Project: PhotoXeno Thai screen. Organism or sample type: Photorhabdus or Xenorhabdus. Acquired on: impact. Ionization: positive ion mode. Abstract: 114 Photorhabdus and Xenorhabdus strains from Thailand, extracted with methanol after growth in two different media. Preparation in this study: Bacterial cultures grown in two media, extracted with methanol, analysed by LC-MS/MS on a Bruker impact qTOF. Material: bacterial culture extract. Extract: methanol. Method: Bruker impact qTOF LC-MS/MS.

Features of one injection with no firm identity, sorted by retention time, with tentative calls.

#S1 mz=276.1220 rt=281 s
• 98.058 — 10 "C5H8NO+ loss of C10H10O3"
• 103.053 — 9 "C8H7+ loss of C7H11NO4"
• 105.032 — 13 "C7H5O+ loss of C8H13NO3"
• 110.059 — 31 "C6H8NO+ loss of C9H10O3"
• 115.054 — 10 "C9H7+ loss of C6H11NO4"
• 119.048 — 100 "C8H7O+ loss of C7H11NO3"
• 120.080 — 26 "C8H10N+ loss of C7H8O4"
• 128.069 — 40 "C6H10NO2+ loss of C9H8O2"
• 129.069 — 55
• 131.052 — 9
• 131.084 — 25 "C10H11+ loss of C5H7NO4"
• 146.096 — 20 "C10H12N+ loss of C5H6O4"
• 150.091 — 9 "C9H12NO+ loss of C6H6O3"
• 156.080 — 21 "C11H10N+ loss of C4H8O4"
• 156.102 — 14 "C8H14NO2+ loss of C7H4O2"
• 166.122 — 9
• 184.112 — 13 "C13H14N+ loss of C2H4O4"
• 185.096 — 13 "C13H13O+ loss of C2H5NO3"
• 200.107 — 9 "C13H14NO+ loss of C2H4O3"
• 210.113 — 13 "C11H16NO3+ loss of C4H2O"
• 212.107 — 9 "C14H14NO+ loss of CH2O2 + H2O"
• 213.139 — 9
-> Ion formula probably C15H18NO4+. Confidence 0.69.

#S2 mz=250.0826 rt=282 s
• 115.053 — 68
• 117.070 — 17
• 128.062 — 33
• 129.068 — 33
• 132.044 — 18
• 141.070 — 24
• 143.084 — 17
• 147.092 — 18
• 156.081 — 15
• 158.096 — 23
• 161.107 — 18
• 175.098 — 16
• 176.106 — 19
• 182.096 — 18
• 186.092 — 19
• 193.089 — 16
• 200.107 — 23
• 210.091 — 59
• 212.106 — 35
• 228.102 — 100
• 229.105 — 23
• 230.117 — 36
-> Probably not a sample metabolite as such: calcium adduct ion, CaC10H16N3O2+. Confidence 0.55.

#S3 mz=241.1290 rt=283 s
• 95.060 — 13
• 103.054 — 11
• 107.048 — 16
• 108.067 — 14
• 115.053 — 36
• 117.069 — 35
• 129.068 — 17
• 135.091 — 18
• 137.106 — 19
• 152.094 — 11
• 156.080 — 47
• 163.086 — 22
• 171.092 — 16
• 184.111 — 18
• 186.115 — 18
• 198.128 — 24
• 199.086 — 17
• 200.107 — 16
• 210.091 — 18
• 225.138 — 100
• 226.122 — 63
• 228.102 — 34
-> Probably not a sample metabolite as such: calcium adduct ion, CaC12H25S+. Confidence 0.51.

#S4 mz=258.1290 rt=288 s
• 95.048 — 7 "C6H7O+ loss of C6H13NO4"
• 96.043 — 38 "C5H6NO+ loss of C7H14O4"
• 110.059 — 18 "C6H8NO+ loss of C6H12O4"
• 111.043 — 26 "C6H7O2+ loss of C6H13NO3"
• 112.050 — 7
• 113.059 — 23 "C6H9O2+ loss of C6H11NO3"
• 115.056 — 10
• 128.069 — 18 "C6H10NO2+ loss of C6H10O3"
• 129.054 — 19 "C6H9O3+ loss of C6H11NO2"
• 129.069 — 9
• 130.086 — 6 "C6H12NO2+ loss of C6H8O3"
• 148.112 — 29 "C10H14N+ loss of C2H6O5"
• 152.106 — 100 "C9H14NO+ loss of C3H6O4"
• 153.110 — 8
• 156.102 — 12 "C8H14NO2+ loss of C4H6O3"
• 166.123 — 22 "C10H16NO+ loss of C2H4O4"
• 194.117 — 71 "C11H16NO2+ loss of CH2O2 + H2O"
• 195.121 — 9
• 212.128 — 19 "C11H18NO3+ loss of CH2O2"
• 216.105 — 9
• 239.154 — 15
• 242.118 — 7
-> C12H20NO5+; most likely C12H19NO5 as [M+H]+. No structure assigned. Confidence 0.72.

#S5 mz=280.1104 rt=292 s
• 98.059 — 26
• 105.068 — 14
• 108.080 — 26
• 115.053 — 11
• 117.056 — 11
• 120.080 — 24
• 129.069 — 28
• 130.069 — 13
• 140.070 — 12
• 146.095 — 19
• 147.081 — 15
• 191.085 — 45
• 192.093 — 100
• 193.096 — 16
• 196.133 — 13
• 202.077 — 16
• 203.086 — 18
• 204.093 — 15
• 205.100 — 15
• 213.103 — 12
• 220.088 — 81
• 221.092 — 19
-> Losses from the precursor: C2H4O2 to 220.088. Candidate ion formulas, none certain: C13H18N3O2S+ 0.43. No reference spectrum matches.

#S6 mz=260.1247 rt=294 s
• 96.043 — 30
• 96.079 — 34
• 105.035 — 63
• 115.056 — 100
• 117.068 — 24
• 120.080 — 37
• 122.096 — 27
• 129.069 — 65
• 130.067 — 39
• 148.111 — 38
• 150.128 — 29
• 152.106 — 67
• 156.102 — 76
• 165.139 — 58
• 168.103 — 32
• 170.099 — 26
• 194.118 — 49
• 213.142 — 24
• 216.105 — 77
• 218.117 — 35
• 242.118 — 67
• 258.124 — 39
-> Losses from the precursor: C2H2O to 218.117. Low-mass fragments fit 150.128 C10H16N+. No formula scored well. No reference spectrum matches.

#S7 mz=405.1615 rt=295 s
• 128.070 — 21 "C6H10NO2+"
• 170.096 — 7 "C12H12N+"
• 174.129 — 5 "C12H16N+"
• 186.091 — 4 "C12H12NO+"
• 188.107 — 100 "C12H14NO+"
• 189.091 — 16 "C12H13O2+"
• 189.110 — 10
• 216.102 — 8 "C13H14NO2+ loss of C5H12NNaO5"
• 224.143 — 9 "C16H18N+ loss of C2H8NNaO7"
• 226.121 — 5
• 228.102 — 7 "C14H14NO2+ loss of C4H12NNaO5"
• 240.138 — 6 "C16H18NO+ loss of C2H8NNaO6"
• 253.170 — 10 "C17H21N2+ loss of CH5NaO7"
• 254.154 — 14 "C17H20NO+ loss of CH6NNaO6"
• 271.181 — 6
• 280.134 — 8
• 281.164 — 4
• 297.126 — 11 "C13H22NaO6+ loss of C5H4N2O"
• 297.160 — 5
• 298.132 — 5
• 299.177 — 5
• 327.170 — 4
-> Ion formula probably C18H26N2NaO7+. This ion alone may not settle the call. Confidence 0.62.

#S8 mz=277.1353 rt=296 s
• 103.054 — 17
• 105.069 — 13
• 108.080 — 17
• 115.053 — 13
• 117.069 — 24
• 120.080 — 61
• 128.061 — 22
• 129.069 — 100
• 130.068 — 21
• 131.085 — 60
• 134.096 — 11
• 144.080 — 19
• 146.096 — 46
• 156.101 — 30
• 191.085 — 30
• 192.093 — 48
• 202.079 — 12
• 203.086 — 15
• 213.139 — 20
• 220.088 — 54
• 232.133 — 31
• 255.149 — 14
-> Candidate ion formulas, none certain: C15H21N2OS+ 0.26. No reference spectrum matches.
